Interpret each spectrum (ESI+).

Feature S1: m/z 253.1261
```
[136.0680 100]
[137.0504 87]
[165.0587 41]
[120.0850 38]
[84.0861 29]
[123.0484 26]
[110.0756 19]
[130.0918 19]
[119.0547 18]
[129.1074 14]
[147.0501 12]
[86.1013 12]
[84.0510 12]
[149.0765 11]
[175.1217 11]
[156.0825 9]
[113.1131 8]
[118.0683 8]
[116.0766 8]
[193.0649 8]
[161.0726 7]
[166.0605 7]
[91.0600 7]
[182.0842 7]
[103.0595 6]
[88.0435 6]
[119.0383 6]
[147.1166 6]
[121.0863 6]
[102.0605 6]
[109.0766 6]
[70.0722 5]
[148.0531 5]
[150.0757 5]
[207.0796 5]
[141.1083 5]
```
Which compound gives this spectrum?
Unknown. Eluted at 0.7 min.

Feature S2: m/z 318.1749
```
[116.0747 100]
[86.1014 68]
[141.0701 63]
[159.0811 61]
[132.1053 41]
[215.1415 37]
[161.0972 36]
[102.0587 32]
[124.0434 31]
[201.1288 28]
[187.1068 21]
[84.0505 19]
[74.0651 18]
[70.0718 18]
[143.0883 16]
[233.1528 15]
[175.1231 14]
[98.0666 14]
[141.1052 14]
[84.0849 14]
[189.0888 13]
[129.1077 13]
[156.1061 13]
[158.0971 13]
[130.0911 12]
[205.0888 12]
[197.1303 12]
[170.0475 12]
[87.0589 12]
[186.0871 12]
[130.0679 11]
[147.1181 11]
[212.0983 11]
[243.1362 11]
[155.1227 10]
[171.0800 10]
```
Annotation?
Probably not a sample metabolite as such: calcium adduct ion, CaC17H28NO2+. Estimated probability 0.58. Eluted at 1.7 min.

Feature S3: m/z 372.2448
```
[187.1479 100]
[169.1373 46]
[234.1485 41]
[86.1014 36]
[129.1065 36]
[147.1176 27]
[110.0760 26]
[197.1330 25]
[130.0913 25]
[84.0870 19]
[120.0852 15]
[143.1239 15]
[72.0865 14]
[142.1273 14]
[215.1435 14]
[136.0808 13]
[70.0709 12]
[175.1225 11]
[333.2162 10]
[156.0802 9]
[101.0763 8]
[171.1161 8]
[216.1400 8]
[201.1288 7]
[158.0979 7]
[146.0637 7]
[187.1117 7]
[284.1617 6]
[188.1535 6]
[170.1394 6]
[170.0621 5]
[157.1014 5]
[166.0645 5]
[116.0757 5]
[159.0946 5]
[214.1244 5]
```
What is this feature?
Unknown. Eluted at 3.1 min.

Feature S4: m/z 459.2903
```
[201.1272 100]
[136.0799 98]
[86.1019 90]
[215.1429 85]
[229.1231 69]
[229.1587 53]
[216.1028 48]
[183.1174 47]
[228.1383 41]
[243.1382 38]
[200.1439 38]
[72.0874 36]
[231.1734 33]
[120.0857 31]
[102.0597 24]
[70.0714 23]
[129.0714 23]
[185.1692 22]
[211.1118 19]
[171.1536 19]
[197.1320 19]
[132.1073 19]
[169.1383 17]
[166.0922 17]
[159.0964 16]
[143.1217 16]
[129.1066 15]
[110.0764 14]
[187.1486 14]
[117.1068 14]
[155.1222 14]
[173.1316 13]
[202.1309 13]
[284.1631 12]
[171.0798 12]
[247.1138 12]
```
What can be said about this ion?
Unassigned. Eluted at 3.4 min.

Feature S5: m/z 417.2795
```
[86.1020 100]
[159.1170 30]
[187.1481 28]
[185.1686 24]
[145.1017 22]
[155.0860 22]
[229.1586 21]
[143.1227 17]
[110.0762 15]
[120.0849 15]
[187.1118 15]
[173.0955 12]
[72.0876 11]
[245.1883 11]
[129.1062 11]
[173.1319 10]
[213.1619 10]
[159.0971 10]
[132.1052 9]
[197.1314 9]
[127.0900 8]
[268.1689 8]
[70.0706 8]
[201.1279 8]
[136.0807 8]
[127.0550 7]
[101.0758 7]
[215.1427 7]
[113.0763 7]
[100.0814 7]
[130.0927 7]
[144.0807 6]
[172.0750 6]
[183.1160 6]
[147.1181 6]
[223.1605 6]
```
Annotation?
Unassigned. Eluted at 3.4 min.

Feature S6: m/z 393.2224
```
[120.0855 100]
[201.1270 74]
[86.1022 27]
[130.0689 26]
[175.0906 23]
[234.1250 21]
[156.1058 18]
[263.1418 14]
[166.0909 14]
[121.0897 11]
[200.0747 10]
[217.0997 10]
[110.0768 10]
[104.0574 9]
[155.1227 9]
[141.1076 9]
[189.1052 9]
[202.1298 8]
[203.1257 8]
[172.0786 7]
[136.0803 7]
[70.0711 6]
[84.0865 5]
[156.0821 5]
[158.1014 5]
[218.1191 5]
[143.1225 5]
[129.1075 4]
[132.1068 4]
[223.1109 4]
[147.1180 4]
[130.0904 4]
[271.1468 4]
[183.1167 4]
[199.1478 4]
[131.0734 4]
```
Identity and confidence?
Candidate ion formulas, none certain: C21H33N2O3S+ (71% of fragment height). Eluted at 3.6 min.

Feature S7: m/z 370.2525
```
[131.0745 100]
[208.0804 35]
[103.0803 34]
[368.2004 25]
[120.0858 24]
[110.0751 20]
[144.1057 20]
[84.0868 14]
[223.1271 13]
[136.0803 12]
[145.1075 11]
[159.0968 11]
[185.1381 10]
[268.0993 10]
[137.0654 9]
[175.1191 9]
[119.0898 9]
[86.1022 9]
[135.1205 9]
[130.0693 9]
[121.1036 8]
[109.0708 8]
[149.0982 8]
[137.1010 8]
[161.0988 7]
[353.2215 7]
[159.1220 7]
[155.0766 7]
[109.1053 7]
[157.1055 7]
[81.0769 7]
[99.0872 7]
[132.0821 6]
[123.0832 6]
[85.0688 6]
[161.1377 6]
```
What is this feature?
Unassigned. Eluted at 3.9 min.

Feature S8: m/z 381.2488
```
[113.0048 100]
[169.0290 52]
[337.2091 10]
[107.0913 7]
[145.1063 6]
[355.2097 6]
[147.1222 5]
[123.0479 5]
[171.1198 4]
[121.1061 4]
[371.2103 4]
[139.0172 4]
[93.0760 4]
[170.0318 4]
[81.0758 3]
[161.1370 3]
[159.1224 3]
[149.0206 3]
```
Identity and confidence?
Candidate ion formulas, none certain: C22H37O3S+ (62% of fragment height). Eluted at 7.0 min.

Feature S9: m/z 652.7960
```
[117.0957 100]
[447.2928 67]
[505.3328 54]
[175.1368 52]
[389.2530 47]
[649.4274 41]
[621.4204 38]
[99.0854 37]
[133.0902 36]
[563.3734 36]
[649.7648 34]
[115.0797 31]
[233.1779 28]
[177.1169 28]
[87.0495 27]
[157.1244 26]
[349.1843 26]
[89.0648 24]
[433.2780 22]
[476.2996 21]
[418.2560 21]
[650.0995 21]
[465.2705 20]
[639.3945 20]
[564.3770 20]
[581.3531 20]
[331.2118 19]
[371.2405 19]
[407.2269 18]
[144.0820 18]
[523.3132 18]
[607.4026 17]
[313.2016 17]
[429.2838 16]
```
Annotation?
Unknown. Eluted at 9.4 min.

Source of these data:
Species: Mus musculus
MS platform: impact
Preparation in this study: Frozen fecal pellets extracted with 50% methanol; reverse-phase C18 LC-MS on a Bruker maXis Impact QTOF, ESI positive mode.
Latitude and longitude as deposited: 32.84 N, 117.26 W
Material: feces
Time: day 24 post-infection
Treatment: uninfected control
Infection phase: post
Extract: 50% methanol
Health: healthy
Method: LC-MS C18 positive ESI, maXis Impact
